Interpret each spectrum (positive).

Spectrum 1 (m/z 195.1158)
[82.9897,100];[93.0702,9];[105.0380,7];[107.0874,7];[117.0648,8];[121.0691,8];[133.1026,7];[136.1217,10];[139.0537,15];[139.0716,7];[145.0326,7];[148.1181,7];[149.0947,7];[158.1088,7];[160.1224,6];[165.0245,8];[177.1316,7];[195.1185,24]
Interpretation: Best ion formula, uncertain: C8H20O3P+. Likely class: Organic phosphonic acids and derivatives. tR 4.4 min.
Annotated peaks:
- 82.9897: H4O3P+
- 93.0702: C7H9+
- 107.0874: C8H11+
- 139.0537: C4H12O3P+

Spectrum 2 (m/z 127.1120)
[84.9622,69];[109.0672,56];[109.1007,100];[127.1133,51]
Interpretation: Ion C8H15O+, likely [M+H]+ of C8H14O; structure open. tR 4.6 min.

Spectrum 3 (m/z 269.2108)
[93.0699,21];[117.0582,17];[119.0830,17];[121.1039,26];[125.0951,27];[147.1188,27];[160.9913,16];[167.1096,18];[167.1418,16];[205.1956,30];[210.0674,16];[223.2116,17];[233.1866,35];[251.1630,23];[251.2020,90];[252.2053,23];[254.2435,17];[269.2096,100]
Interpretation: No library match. Formula: undetermined. Mass differences fit H2O to 251.2020, CH2O2 + H2O to 205.1956. tR 4.6 min.

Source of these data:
Source: Homo sapiens
Acquired on: maXis
Preparation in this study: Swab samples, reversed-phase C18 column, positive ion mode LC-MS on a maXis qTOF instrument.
Sample metadata: material: swab, mouth; method: C18 column, positive mode, maXis
Dataset: Surferbiome Morocco
